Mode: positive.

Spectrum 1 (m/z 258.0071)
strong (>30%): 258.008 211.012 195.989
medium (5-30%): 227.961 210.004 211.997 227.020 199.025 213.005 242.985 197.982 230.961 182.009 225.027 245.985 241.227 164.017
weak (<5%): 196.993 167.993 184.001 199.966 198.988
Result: Best ion formula, uncertain: C10H12NOS3+. Retention 405 s.
Peak assignments: m/z 164.017 C8H6NOS+; m/z 167.993 C7H6NS2+; m/z 182.009 C8H8NS2+; m/z 184.001 C8H8OS2+•; m/z 195.989 C8H6NOS2+; m/z 199.025 C9H11OS2+; m/z 199.966 C7H6NS3+; m/z 210.004 C9H8NOS2+; m/z 211.012 C9H9NOS2+•; m/z 225.027 C10H11NOS2+•; m/z 227.961 C8H6NOS3+; m/z 242.985 C9H9NOS3+•; m/z 258.008 C10H12NOS3+ precursor

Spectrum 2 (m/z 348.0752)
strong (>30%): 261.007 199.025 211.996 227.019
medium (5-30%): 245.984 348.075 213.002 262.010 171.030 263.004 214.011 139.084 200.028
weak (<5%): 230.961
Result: Best ion formula, uncertain: C14H22NO3S3+. Retention 222 s.
Peak assignments: m/z 171.030 C8H11S2+; m/z 199.025 C9H11OS2+; m/z 211.996 C9H8O2S2+•; m/z 227.019 C10H11O2S2+; m/z 230.961 C8H7O2S3+; m/z 245.984 C9H10O2S3+•; m/z 261.007 C10H13O2S3+; m/z 348.075 C14H22NO3S3+ precursor

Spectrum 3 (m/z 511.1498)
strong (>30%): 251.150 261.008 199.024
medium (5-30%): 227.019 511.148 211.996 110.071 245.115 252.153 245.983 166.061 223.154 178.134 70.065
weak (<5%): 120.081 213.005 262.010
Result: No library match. Formula: undetermined. By mass alone: 110.071 C5H8N3+, 70.065 C4H8N+. Retention 341 s.

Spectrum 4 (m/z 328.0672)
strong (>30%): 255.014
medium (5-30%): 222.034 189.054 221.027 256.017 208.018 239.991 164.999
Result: Probably not a sample metabolite as such: calcium adduct ion, CaC16H18NO2S+. Retention 385 s.

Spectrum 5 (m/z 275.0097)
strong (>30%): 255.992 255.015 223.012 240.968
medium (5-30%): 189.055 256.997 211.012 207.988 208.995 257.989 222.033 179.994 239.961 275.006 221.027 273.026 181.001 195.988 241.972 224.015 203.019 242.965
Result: Best ion formula, uncertain: C12H10ClF2OS+. Retention 350 s.
Peak assignments: m/z 207.988 C11H3ClF2+•; m/z 208.995 C11H4ClF2+; m/z 211.012 C11H6ClF2+; m/z 223.012 C12H6ClF2+; m/z 240.968 C11H4ClF2S+; m/z 255.992 C12H7ClF2S+•

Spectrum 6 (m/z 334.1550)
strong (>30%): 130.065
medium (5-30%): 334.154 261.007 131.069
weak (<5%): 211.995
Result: Likely formula C20H19N3O2 ([M+H]+, ion C20H20N3O2+). Retention 357 s.
Peak assignments: m/z 130.065 C9H8N+; m/z 334.154 C20H20N3O2+ precursor

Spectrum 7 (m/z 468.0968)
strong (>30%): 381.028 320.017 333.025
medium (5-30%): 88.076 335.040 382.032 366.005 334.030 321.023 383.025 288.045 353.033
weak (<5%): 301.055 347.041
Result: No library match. Formula candidates: C20H22NO10S+ 0.26. By mass alone: 88.076 C4H10NO+. Retention 389 s.

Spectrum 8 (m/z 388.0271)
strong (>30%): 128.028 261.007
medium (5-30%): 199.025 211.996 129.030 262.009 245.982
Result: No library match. Formula candidates: C13H14N3O7S2+ 0.39. Retention 416 s.

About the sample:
Organism or sample type: Burkholderia
Instrument: impact
Run details: time: 24 h; strain: Burkholderia cenocepacia J2315; medium: LB; extract: ethyl acetate
Project: Burkholderia trimethoprim LB
Accession: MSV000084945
